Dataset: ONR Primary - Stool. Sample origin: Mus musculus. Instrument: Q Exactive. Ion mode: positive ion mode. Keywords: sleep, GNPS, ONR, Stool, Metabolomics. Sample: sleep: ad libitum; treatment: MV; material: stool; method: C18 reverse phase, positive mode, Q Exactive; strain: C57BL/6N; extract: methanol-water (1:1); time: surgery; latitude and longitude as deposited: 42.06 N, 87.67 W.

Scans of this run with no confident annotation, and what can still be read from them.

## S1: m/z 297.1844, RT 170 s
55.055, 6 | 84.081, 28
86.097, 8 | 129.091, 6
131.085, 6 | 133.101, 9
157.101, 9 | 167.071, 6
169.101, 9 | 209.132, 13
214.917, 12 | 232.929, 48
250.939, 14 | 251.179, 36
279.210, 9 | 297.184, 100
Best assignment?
Losses from the precursor: CH2O2 to 251.179. Fragments with one fitting formula: 169.101 C13H13+, 157.101 C12H13+, 133.101 C10H13+, 131.085 C10H11+, 129.091 C7H13O2+, 86.097 C5H12N+, 84.081 C5H10N+. Commonly read as 86.097 (leucine or isoleucine immonium), 84.081 (lysine or pipecolate immonium), though other structures fit.

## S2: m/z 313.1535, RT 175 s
107.049, 10 <C7H7O+> | 120.081, 100 <C8H10N+ loss of C10H11NO3>
123.044, 17 <C7H7O2+ loss of C11H14N2O> | 145.065, 7 <C10H9O+ loss of C8H12N2O2>
166.087, 6 <C9H12NO2+ loss of C9H9NO>
Best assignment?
Likely Phe-Phe, NC(Cc1ccccc1)C(=O)NC(Cc1ccccc1)C(=O)O or a close isomer (C18H20N2O3, [M+H]+). Class: Carboxylic acids and derivatives. (p = 0.87).
Candidates for C18H20N2O3 [M+H]+, with the chance of each: Phe-Phe, NC(Cc1ccccc1)C(=O)NC(Cc1ccccc1)C(=O)O 0.87; none of these 0.13

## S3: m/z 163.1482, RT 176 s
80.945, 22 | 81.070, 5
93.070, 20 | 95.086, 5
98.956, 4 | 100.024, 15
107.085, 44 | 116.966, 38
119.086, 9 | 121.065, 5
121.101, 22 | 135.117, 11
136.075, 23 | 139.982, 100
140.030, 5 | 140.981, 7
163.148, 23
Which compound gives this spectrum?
Composition C12H19+; not identified further. A better scan would help confirm this. Much of the strong signal is not assigned to this ion.

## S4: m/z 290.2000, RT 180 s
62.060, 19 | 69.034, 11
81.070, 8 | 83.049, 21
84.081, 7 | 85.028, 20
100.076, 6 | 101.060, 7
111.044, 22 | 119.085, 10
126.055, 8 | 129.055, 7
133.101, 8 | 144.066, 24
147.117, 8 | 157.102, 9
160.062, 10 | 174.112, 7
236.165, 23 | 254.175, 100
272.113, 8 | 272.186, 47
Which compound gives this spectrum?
Fragments with one fitting formula: 100.076 C5H10NO+, 85.028 C4H5O2+, 84.081 C5H10N+, 83.049 C5H7O+, 81.070 C6H9+, 69.034 C4H5O+, 62.060 C2H8NO+.

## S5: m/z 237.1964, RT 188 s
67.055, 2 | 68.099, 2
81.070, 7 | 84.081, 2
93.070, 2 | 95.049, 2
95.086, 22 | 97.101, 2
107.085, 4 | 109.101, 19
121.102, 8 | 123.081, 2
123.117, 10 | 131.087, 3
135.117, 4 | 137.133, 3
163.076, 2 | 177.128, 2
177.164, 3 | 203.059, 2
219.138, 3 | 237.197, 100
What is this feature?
Tentative formulas, best first: C14H25N2O+ (score 0.54, explains 82%). If right, neutral C14H24N2O, [M+H]+. Assuming C14H25N2O+: peaks explained: 177.164 C13H21+, 177.128 C12H17O+, 137.133 C10H17+, 135.117 C10H15+, 123.117 C9H15+, 123.081 C8H11O+, 121.102 C9H13+, 109.101 C8H13+, 107.085 C8H11+, 97.101 C7H13+, 95.086 C7H11+, 95.049 C6H7O+, 93.070 C7H9+, 84.081 C5H10N+, 81.070 C6H9+, 67.055 C5H7+. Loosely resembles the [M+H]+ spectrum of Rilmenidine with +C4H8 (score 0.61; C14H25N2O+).

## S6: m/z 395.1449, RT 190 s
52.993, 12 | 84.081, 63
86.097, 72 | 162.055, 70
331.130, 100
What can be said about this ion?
Losses from the precursor: CH2O2 + H2O to 331.130. Tentative formulas, best first: C18H23N2O8+ (score 0.50, explains 91%). If right, neutral C18H22N2O8, [M+H]+. Assuming C18H23N2O8+: fragment formulas: 331.130 C17H19N2O5+, 162.055 C9H8NO2+, 86.097 C5H12N+, 84.081 C5H10N+.

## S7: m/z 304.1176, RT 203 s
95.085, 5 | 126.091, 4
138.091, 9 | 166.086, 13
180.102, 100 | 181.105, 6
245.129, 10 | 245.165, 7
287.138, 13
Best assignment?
Tentative formulas, best first: C16H18NO5+ (score 0.59, explains 68%). If right, neutral C16H17NO5, [M+H]+. Assuming C16H18NO5+: fragments: 180.102 C10H14NO2+, 166.086 C9H12NO2+, 138.091 C8H12NO+, 126.091 C7H12NO+, 95.085 C7H11+.

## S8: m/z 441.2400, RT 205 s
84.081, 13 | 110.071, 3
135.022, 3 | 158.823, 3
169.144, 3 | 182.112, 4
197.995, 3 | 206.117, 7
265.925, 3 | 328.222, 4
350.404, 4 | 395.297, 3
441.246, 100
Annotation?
Fragments with one fitting formula: 169.144 C8H17N4+, 110.071 C5H8N3+, 84.081 C5H10N+. Commonly read as 110.071 (histidine immonium), 84.081 (lysine or pipecolate immonium), though other structures fit.

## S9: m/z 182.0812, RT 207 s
72.938, 4 | 90.948, 5
113.964, 11 | 121.101, 5
126.091, 6 <C7H12NO+ loss of C2O2> | 136.076, 100 <C8H10NO+ loss of CH2O2>
140.068, 6 | 164.071, 88 <C9H10NO2+ loss of H2O>
165.074, 6 | 171.038, 5
What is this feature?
Likely formula C9H11NO3 ([M+H]+, ion C9H12NO3+). (p = 0.86).
Candidates for C9H11NO3 [M+H]+, with the chance of each: Tyrosine, NC(Cc1ccc(O)cc1)C(=O)O 0.13; none of these 0.87

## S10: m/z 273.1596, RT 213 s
79.054, 6 <C6H7+ loss of C10H14N2O2> | 81.070, 5 <C6H9+ loss of C10H12N2O2>
91.054, 6 <C7H7+ loss of C9H14N2O2> | 93.070, 7 <C7H9+ loss of C9H12N2O2>
105.070, 5 <C8H9+ loss of C8H12N2O2> | 129.070, 4 <C10H9+ loss of C6H12N2O2>
131.085, 7 <C10H11+ loss of C6H10N2O2> | 133.101, 6 <C10H13+ loss of C6H8N2O2>
145.101, 11 <C11H13+ loss of C5H8N2O2> | 148.076, 100 <C9H10NO+ loss of C7H11NO>
157.101, 9 <C12H13+ loss of C4H8N2O2> | 159.117, 7 <C12H15+ loss of C4H6N2O2>
161.096, 10 <C11H13O+ loss of C5H8N2O> | 161.132, 5 <C12H17+ loss of C4H4N2O2>
171.118, 5 <C13H15+ loss of C3H6N2O2> | 176.938, 5
185.222, 4 | 209.058, 5
232.929, 10 | 250.939, 6
255.176, 5 | 273.159, 8 <C16H21N2O2+ (precursor)>
Annotation?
Best ion formula, uncertain: C16H21N2O2+. Possibly formed in the source. (p = 0.81)

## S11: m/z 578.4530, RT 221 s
82.999, 5 | 84.081, 7 <C5H10N+>
89.060, 10 | 100.076, 35 <C5H10NO+>
244.197, 5 | 287.005, 6
327.982, 7 | 448.344, 23 <C30H44N2O+•>
578.453, 100 <C33H60N3O5+ (precursor)>
Best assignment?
[M+H]+ of C33H59N3O5; a weak lead is CC(=O)NCCCCNCCCNC(=O)CCC(C)C1CCC2C3C(O)C(O)C4CC(O)CCC4(C)C3CCC12C or something close to it. Class: Steroids and steroid derivatives. (p = 0.50).
Candidates for C33H59N3O5 [M+H]+, with the chance of each: CC(=O)NCCCCNCCCNC(=O)CCC(C)C1CCC2C3C(O)C(O)C4CC(O)CCC4(C)C3CCC12C 0.31; CC(=O)NCCCNCCCCNC(=O)CCC(C)C1CCC2C3C(O)CC4CC(O)CCC4(C)C3CC(O)C12C (in silico) 0.04; CC(=O)NCCCNCCCCNC(=O)CCC(C)C1CCC2C3C(O)C(O)C4CC(O)CCC4(C)C3CCC12C (in silico) 0.03; none of these 0.62

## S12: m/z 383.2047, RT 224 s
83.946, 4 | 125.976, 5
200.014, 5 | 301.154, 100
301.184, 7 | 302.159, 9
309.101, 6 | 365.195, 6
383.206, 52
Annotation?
Tentative formulas, best first: C14H32N4O6P+ (score 0.08, explains 57%).

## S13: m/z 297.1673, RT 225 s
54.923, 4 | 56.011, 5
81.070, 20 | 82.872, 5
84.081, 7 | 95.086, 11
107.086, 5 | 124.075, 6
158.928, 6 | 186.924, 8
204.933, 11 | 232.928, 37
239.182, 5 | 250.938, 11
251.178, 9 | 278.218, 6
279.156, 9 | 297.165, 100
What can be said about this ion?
Losses from the precursor: H2O to 279.156. Fragments with one fitting formula: 124.075 C7H10NO+, 107.086 C8H11+, 95.086 C7H11+, 84.081 C5H10N+, 81.070 C6H9+. Commonly read as 84.081 (lysine or pipecolate immonium), though other structures fit.

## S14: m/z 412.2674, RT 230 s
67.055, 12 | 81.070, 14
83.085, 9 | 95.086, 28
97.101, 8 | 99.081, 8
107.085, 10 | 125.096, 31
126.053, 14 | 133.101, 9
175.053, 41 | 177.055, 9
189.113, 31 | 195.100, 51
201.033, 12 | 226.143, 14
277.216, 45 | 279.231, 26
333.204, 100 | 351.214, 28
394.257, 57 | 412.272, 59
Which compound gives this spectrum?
Losses from the precursor: H2O to 394.257. Fragments with one fitting formula: 133.101 C10H13+, 125.096 C8H13O+, 107.085 C8H11+, 99.081 C6H11O+, 97.101 C7H13+, 95.086 C7H11+, 83.085 C6H11+, 81.070 C6H9+, 67.055 C5H7+. Tentative formulas, best first: C20H39NNaO6+ (score 0.13, explains 93%).

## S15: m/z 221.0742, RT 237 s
79.054, 2 <C6H7+ loss of C5H6N2OS> | 84.960, 3
91.054, 2 <C7H7+ loss of C4H6N2OS> | 93.070, 8 <C7H9+ loss of C4H4N2OS>
93.946, 2 | 95.085, 2 <C7H11+ loss of C4H2N2OS>
96.881, 2 | 105.070, 7 <C8H9+ loss of C3H4N2OS>
107.085, 2 <C8H11+ loss of C3H2N2OS> | 119.085, 3 <C9H11+ loss of C2H2N2OS>
133.101, 2 <C10H13+ loss of CN2OS> | 140.131, 2
150.038, 2 <C8H8NS+ loss of C3H5NO> | 156.970, 2
159.116, 2 | 161.132, 10
175.029, 2 | 175.148, 3
177.048, 10 <C9H9N2S+ loss of C2H4O> | 203.144, 2
221.074, 100 <C11H13N2OS+ (precursor)>
What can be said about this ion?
Tentatively 2-(4-Morpholinyl)benzothiazole, c1ccc2sc(N3CCOCC3)nc2c1 (C11H12N2OS, [M+H]+). This spectrum alone may not be enough to confirm it. (p = 0.54).
Candidates for C11H12N2OS [M+H]+, with the chance of each: 2-(4-Morpholinyl)benzothiazole, c1ccc2sc(N3CCOCC3)nc2c1 0.54; none of these 0.46
